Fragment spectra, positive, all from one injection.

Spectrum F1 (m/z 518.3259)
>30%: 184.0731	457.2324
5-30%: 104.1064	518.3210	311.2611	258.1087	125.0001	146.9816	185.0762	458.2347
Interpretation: Likely the lipid LPC 18:3 (C26H48NO7P, [M+H]+). Confidence 0.73. Elutes at 8.5 min.
Peaks: 104.1064: C5H14NO+; 125.0001: C2H6O4P+; 518.3210: precursor

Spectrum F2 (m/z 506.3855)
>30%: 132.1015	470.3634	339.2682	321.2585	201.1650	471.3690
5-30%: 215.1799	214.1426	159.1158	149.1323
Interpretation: [M+H]+ of C30H51NO5; probably leucinodeoxycholic acid, CC(C)CC(NC(=O)CCC(C)C1CCC2C3CCC4CC(O)CCC4(C)C3CC(O)C12C)C(=O)O or a near isomer. Class: Steroids and steroid derivatives. Confidence 0.73. Elutes at 8.5 min.
Chance of each structure for C30H51NO5 [M+H]+: 73% leucinodeoxycholic acid, CC(C)CC(NC(=O)CCC(C)C1CCC2C3CCC4CC(O)CCC4(C)C3CC(O)C12C)C(=O)O; 3% Ile-DCA, CCC(C)C(NC(=O)CCC(C)C1CCC2C3CCC4CC(O)CCC4(C)C3CC(O)C12C)C(=O)O; 24% not listed
Peaks: 132.1015: C6H14NO2+; 149.1323: C11H17+; 159.1158: C12H15+; 201.1650: C15H21+; 214.1426: C11H20NO3+; 215.1799: C16H23+; 470.3634: C30H48NO3+ loss of 2 H2O

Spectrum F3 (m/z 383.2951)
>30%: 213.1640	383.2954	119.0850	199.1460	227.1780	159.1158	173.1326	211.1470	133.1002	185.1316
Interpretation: Ion formula probably C26H39O2+. Confidence 0.66. Elutes at 8.7 min.
Chance of each structure for C26H38O2 [M+H]+: 10% Quingestrone, CC(=O)C1CCC2C3CC=C4C=C(OC5CCCC5)CCC4(C)C3CCC12C; 90% not listed
Peaks: 119.0850: C9H11+; 133.1002: C10H13+; 159.1158: C12H15+; 173.1326: C13H17+; 185.1316: C14H17+; 199.1460: C15H19+; 211.1470: C16H19+; 213.1640: C16H21+; 227.1780: C17H23+; 383.2954: precursor

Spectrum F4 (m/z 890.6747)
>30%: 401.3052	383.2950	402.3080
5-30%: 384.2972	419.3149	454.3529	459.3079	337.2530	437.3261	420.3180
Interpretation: Ion formula probably C52H92NO10+. Another ion of the same compound would help confirm this. Confidence 0.78. Elutes at 8.7 min.
Peaks: 337.2530: C24H33O+; 383.2950: C26H39O2+; 401.3052: C26H41O3+; 419.3149: C26H43O4+; 437.3261: C26H45O5+; 454.3529: C26H48NO5+; 459.3079: C28H43O5+

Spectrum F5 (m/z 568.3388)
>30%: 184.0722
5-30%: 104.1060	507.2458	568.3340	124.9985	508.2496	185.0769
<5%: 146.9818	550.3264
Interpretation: Likely the lipid LPC 22:6 (C30H50NO7P, [M+H]+). Confidence 0.80. Elutes at 8.8 min.
Peaks: 104.1060: C5H14NO+; 124.9985: C2H6O4P+; 184.0722: C5H15NO4P+; 568.3340: precursor

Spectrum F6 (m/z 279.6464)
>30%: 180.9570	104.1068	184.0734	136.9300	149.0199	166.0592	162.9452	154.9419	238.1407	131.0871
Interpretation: Not annotated. Elutes at 8.8 min.

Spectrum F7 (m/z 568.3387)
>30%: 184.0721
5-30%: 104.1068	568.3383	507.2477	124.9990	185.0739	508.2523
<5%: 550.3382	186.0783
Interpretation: Likely the lipid LPC 22:6 (C30H50NO7P, [M+H]+). Confidence 0.77. Elutes at 8.9 min.
Peaks: 104.1068: C5H14NO+; 124.9990: C2H6O4P+; 184.0721: C5H15NO4P+; 568.3383: precursor

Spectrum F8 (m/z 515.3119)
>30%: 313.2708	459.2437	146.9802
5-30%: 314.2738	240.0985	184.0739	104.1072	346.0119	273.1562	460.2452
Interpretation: Losses from the precursor: C4H8 to 459.2437. Small ions: 104.1072 C5H14NO+. Candidate ion formulas, none certain: C29H43N2O6+ 0.11. Elutes at 9.0 min.

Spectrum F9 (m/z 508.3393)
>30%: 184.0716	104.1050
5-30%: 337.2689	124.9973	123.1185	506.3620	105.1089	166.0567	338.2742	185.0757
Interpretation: Likely the lipid LPC 17:1 (C25H50NO7P, [M+H]+). Confidence 0.75. Elutes at 9.0 min.
Peaks: 104.1050: C5H14NO+; 184.0716: C5H15NO4P+; 337.2689: C21H37O3+

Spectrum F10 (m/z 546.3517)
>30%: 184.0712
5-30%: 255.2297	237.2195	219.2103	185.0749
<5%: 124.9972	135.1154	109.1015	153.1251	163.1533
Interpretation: Ion formula probably C28H53NO7P+. Class: Glycerophospholipids. Confidence 0.75. Elutes at 9.0 min.
Peaks: 135.1154: C10H15+; 184.0712: C5H15NO4P+; 219.2103: C16H27+; 237.2195: C16H29O+; 255.2297: C16H31O2+

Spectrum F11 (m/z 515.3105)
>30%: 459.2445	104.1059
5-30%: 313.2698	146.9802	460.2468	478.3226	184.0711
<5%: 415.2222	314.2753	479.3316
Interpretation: Losses from the precursor: C4H8 to 459.2445. Small ions: 104.1059 C5H14NO+. Elutes at 9.1 min.

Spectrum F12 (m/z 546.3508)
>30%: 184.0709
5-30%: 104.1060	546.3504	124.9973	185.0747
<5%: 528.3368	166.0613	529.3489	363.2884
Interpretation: Likely the lipid LPC 20:3 (C28H52NO7P, [M+H]+). Confidence 0.72. Elutes at 9.2 min.
Peaks: 104.1060: C5H14NO+; 166.0613: C5H13NO3P+; 184.0709: C5H15NO4P+; 528.3368: C28H51NO6P+ loss of H2O; 546.3504: precursor

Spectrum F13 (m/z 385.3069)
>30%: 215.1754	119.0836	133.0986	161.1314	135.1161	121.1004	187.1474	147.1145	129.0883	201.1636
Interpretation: Ion formula probably C26H41O2+. Class: Steroids and steroid derivatives. Confidence 0.84. Elutes at 9.2 min.
Peaks: 119.0836: C9H11+; 121.1004: C9H13+; 135.1161: C10H15+; 147.1145: C11H15+; 161.1314: C12H17+; 187.1474: C14H19+; 201.1636: C15H21+

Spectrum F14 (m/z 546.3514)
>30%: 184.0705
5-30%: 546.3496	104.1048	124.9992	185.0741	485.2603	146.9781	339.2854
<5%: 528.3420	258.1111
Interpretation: Likely the lipid LPC 20:3 (C28H52NO7P, [M+H]+). Confidence 0.70. Elutes at 9.2 min.
Peaks: 104.1048: C5H14NO+; 124.9992: C2H6O4P+; 184.0705: C5H15NO4P+; 339.2854: C21H39O3+; 528.3420: C28H51NO6P+ loss of H2O; 546.3496: precursor

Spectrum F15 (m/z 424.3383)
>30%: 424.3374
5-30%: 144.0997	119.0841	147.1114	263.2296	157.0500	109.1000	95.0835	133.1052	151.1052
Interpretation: Ion formula probably C25H46NO4+. A better scan would help confirm this. Elutes at 9.2 min.

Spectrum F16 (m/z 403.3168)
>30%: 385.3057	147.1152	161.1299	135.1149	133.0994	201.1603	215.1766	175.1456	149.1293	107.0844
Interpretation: Ion formula probably C26H43O3+. Class: Steroids and steroid derivatives. Confidence 0.76. Elutes at 9.2 min.
Peaks: 107.0844: C8H11+; 133.0994: C10H13+; 135.1149: C10H15+; 147.1152: C11H15+; 175.1456: C13H19+; 215.1766: C16H23+; 385.3057: C26H41O2+ loss of H2O

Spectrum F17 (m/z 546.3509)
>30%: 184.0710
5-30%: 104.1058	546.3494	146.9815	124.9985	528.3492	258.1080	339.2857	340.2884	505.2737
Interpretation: A weak lead: LPC 20:3, C28H52NO7P, [M+H]+. Confidence 0.68. Elutes at 9.3 min.
Peaks: 104.1058: C5H14NO+; 124.9985: C2H6O4P+; 184.0710: C5H15NO4P+; 258.1080: C8H21NO6P+; 339.2857: C21H39O3+; 546.3494: precursor

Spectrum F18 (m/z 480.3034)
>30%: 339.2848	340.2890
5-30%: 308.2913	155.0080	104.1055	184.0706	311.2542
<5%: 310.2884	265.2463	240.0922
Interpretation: Ion formula C23H47NO7P+; adduct and structure open. Class: Glycerophospholipids. A better scan would help confirm this. Confidence 0.94. Elutes at 9.3 min.
Peaks: 104.1055: C5H14NO+; 155.0080: C3H8O5P+; 184.0706: C5H15NO4P+; 308.2913: C20H38NO+; 311.2542: C19H35O3+; 339.2848: C21H39O3+

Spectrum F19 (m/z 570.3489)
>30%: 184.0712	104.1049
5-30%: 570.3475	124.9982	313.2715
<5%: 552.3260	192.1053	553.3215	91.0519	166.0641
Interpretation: Ion formula probably C30H53NO7P+. A better scan would help confirm this. Confidence 0.85. Elutes at 9.3 min.
Peaks: 104.1049: C5H14NO+; 124.9982: C2H6O4P+; 184.0712: C5H15NO4P+; 313.2715: C19H37O3+; 553.3215: C30H50O7P+ loss of NH3; 570.3475: precursor

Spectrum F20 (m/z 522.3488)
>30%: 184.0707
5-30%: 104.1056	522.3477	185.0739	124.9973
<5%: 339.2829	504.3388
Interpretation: Ion formula C26H53NO7P+; adduct and structure open. Class: Glycerophospholipids. A better scan would help confirm this. Confidence 0.93. Elutes at 9.3 min.
Peaks: 104.1056: C5H14NO+; 184.0707: C5H15NO4P+; 522.3477: precursor

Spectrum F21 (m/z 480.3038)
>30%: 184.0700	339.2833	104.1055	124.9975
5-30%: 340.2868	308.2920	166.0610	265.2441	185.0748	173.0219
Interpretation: Ion formula C23H47NO7P+; adduct and structure open. Class: Glycerophospholipids. Confidence 1.00. Elutes at 9.3 min.
Peaks: 104.1055: C5H14NO+; 124.9975: C2H6O4P+; 166.0610: C5H13NO3P+; 308.2920: C20H38NO+

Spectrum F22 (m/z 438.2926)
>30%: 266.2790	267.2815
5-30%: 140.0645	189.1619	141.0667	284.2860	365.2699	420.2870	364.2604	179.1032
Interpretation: Ion formula C21H45NO6P+; adduct and structure open. A better scan would help confirm this. Elutes at 9.4 min.

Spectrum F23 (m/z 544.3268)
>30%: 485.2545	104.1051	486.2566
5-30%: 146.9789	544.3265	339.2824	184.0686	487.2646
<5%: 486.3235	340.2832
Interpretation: Losses from the precursor: C3H9N to 485.2545. Small ions: 104.1051 C5H14NO+. Elutes at 9.4 min.

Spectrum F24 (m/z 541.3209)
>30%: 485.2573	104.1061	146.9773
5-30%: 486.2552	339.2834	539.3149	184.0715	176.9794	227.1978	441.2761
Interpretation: Losses from the precursor: C4H8 to 485.2573. Small ions: 104.1061 C5H14NO+. Elutes at 9.4 min.

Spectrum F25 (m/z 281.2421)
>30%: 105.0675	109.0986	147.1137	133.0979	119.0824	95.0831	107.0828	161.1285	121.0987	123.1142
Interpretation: No confident match or formula. Elutes at 9.6 min.

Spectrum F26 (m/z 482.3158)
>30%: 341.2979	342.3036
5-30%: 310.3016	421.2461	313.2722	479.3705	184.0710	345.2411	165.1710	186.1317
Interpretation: Losses from the precursor: C2H8NO4P to 341.2979. Elutes at 10.0 min.

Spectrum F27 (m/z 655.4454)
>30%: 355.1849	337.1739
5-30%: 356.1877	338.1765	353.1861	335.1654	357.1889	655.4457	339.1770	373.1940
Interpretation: Candidate ion formulas, none certain: C35H64N2O7P+ 0.26. Elutes at 10.3 min.

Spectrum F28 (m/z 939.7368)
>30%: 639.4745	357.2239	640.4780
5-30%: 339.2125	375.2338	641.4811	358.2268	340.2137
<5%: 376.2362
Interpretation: Ion formula probably C60H100NaO6+. Another ion of the same compound would help confirm this. Confidence 0.69. Elutes at 10.3 min.
Peaks: 375.2338: C26H31O2+; 639.4745: C42H64NaO3+

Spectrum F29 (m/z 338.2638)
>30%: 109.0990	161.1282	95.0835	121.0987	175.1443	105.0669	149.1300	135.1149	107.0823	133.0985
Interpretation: Candidate ion formulas, none certain: C15H36N3O5+ 0.11. Elutes at 10.4 min.

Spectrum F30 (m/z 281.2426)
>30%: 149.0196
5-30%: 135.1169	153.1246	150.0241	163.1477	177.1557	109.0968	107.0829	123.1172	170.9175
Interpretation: No annotation. Elutes at 10.5 min.

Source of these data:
Organisms in the study include: Homo sapiens, Rattus norvegicus
Acquired on: maXis
Preparation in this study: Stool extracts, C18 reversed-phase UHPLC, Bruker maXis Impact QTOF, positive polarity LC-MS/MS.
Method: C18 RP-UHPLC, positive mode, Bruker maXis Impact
Material: stool
Data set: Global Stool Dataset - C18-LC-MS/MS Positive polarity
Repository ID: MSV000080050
